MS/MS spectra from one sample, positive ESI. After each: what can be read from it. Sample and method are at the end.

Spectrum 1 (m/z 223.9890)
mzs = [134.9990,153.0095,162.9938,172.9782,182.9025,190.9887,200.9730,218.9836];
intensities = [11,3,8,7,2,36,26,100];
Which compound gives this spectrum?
Likely metal adduct ion. RT 0.5 min.

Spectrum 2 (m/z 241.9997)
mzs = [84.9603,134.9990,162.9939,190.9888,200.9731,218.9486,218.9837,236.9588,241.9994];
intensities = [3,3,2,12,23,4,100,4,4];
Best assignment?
Likely inorganic or metal-containing ion. RT 0.6 min.

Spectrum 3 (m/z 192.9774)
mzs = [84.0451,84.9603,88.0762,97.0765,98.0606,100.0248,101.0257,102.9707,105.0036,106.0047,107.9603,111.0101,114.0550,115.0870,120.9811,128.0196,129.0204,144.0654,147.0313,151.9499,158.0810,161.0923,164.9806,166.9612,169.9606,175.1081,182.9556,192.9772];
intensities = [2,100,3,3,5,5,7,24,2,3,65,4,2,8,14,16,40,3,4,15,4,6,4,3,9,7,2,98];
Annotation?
Probably not a sample metabolite as such: calcium adduct ion, CaC3H4N3O3Na+. RT 0.5 min.

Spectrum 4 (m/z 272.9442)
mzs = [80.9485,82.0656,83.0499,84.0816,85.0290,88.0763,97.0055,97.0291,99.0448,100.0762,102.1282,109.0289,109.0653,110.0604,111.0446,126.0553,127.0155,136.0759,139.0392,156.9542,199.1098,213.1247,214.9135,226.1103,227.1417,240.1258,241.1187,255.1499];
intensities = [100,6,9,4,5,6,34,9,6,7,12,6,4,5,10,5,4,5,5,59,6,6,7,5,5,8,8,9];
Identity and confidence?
Likely inorganic or metal-containing ion. A better scan would help confirm this. RT 0.6 min.

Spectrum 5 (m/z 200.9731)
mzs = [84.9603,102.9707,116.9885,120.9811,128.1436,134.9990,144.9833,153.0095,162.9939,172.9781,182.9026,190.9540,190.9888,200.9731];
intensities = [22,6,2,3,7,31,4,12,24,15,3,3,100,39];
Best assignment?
Probably not a sample metabolite as such: calcium adduct ion, CaC8H3NO3+. RT 0.5 min.

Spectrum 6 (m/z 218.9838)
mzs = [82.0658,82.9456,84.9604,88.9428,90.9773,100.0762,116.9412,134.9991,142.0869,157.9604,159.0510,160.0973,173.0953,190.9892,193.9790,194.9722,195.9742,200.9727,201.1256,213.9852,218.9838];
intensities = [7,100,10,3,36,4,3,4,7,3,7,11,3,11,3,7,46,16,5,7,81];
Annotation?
Likely inorganic or metal-containing ion. RT 0.6 min.

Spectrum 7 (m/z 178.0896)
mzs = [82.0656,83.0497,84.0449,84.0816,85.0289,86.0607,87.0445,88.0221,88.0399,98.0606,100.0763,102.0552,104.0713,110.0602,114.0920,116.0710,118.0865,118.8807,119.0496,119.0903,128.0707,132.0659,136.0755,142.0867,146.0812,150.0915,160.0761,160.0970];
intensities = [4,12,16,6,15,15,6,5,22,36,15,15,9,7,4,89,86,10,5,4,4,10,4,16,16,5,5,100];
ion = ["","C5H7O+ loss of C2H9NOS","C4H6NO+ loss of C3H10OS","C5H10N+ loss of C2H6O2S","C4H5O2+ loss of C3H11NS","C4H8NO+ loss of C3H8OS","C4H7O2+ loss of C3H9NS","C3H6NS+ loss of C4H10O2","C3H6NO2+ loss of C4H10S","C5H8NO+ loss of C2H8OS","C5H10NO+ loss of C2H6OS","C4H8NO2+ loss of C3H8S","C4H10NO2+ loss of C3H6S","C6H8NO+ loss of CH8OS","","C5H10NO2+ loss of C2H6S","C5H12NO2+ loss of C2H4S","","","","","","","C7H12NO2+ loss of H4S","","","",""]
Identity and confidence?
Best ion formula, uncertain: C7H16NO2S+. RT 0.6 min.

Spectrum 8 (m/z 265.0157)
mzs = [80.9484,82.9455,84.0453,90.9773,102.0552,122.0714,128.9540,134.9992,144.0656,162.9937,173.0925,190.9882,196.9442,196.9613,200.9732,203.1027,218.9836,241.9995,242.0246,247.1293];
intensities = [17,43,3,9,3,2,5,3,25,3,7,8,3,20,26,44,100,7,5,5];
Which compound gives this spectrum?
No confident match or formula. RT 0.6 min.

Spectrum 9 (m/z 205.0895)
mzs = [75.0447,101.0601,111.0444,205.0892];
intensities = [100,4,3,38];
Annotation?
Best ion formula, uncertain: C8H14NO5+. What was isolated is the M+1 isotope of that ion. RT 0.6 min.

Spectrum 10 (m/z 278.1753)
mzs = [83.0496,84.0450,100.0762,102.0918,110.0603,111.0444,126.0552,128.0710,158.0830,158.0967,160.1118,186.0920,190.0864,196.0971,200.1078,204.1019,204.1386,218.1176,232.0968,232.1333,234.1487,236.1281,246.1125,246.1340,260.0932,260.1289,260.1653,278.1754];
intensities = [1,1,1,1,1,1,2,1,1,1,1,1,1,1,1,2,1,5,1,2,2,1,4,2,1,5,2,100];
ion = ["C5H7O+","C4H6NO+","C5H10NO+","C5H12NO+","C6H8NO+","C6H7O2+","C6H8NO2+","C6H10NO2+","","C11H12N+","C11H14N+","","C11H12NO2+ loss of C5H12O","C10H14NO3+ loss of C6H10","C13H14NO+ loss of C3H10O2","C12H14NO2+ loss of C4H10O","C13H18NO+ loss of C3H6O2","C13H16NO2+ loss of C3H8O","","C14H18NO2+ loss of C2H6O","C14H20NO2+ loss of C2H4O","C13H18NO3+ loss of C3H6","","","","","C16H22NO2+ loss of H2O","precursor"]
Identity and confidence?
Best ion formula, uncertain: C16H24NO3+. RT 0.7 min.

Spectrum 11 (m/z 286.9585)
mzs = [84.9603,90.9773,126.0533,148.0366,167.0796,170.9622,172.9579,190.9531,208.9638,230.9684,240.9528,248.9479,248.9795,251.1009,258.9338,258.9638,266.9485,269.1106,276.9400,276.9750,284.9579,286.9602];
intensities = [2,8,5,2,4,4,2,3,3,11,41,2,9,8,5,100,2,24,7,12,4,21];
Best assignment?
Likely inorganic or metal-containing ion. RT 0.6 min.

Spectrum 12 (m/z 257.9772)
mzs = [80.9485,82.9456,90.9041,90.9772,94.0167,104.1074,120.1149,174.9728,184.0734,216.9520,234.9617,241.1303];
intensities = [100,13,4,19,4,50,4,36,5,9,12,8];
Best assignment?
Likely inorganic or metal-containing ion. RT 0.6 min.

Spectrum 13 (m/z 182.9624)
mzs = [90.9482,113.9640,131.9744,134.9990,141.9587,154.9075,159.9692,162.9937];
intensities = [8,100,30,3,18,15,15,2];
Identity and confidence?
Likely inorganic or metal-containing ion. RT 0.5 min.

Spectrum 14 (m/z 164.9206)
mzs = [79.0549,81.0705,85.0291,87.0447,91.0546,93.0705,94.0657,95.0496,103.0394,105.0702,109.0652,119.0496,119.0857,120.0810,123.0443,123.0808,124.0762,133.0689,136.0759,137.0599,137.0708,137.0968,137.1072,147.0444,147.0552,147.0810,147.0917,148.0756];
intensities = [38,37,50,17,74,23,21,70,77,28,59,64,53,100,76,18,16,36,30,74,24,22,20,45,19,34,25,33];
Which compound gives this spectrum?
No annotation. RT 0.6 min.

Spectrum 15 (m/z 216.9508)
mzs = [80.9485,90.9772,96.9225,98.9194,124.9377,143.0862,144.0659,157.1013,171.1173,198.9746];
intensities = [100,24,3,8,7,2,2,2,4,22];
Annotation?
Likely inorganic or metal-containing ion. RT 0.6 min.

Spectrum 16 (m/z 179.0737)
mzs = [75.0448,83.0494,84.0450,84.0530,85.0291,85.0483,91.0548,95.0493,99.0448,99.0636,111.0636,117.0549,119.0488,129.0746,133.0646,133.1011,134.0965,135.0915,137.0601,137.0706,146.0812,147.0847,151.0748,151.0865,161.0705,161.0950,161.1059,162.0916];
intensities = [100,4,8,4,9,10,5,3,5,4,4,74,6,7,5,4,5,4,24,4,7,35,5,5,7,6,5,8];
ion = ["C3H7O2+","","","","C4H5O2+ loss of C3H10OS","","C7H7+ loss of H8O3S","","C5H7O2+ loss of C2H8OS","","","C5H9O3+ loss of C2H6S","","","","","","","","","","","","","","","",""]
What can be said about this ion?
C7H15O3S+; most likely C7H15O3S as [M]+. No structure assigned. RT 0.6 min.
Candidates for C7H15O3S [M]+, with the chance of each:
- (4-carboxy-3-hydroxybutyl)-dimethylsulfanium, C[S+](C)CCC(O)CC(=O)O: 37%
- COC(=O)C(O)CC[S+](C)C (in silico): 3%
- something else: 60%

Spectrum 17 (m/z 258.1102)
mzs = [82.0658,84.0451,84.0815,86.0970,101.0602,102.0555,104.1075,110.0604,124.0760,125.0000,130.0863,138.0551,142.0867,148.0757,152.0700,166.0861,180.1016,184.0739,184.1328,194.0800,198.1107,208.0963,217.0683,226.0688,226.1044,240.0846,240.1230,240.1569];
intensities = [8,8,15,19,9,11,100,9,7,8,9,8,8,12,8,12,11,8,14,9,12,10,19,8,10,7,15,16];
ion = ["C5H8N+","C4H6NO+","C5H10N+","C5H12N+","C5H9O2+","C4H8NO2+","C5H14NO+","C6H8NO+","C7H10NO+","C2H6O4P+","C6H12NO2+","C7H8NO2+","C7H12NO2+","","","","","C5H15NO4P+ loss of C3H6O2","","","","","","","","","",""]
What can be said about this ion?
Ion formula C8H21NO6P+; adduct and structure open. Likely class: Glycerophospholipids. A better scan would help confirm this. RT 0.6 min.

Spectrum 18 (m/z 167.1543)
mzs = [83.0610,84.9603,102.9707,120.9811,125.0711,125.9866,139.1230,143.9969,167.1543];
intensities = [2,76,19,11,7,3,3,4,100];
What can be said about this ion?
Likely inorganic or metal-containing ion. A better scan would help confirm this. RT 0.5 min.

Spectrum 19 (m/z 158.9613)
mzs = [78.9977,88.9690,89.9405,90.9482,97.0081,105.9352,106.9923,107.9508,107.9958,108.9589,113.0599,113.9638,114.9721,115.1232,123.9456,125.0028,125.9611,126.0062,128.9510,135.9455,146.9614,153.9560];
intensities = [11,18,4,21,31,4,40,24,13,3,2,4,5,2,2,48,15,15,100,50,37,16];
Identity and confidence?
Probably not a sample metabolite as such: iron adduct ion, FeC3H5NO3+. RT 0.5 min.

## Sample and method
Source given for the study: environmental samples
Mass spectrometer: Q Exactive
Preparation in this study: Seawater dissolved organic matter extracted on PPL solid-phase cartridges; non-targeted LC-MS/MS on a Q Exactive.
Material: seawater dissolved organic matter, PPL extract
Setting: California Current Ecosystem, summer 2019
Extract: PPL solid-phase extraction
Project: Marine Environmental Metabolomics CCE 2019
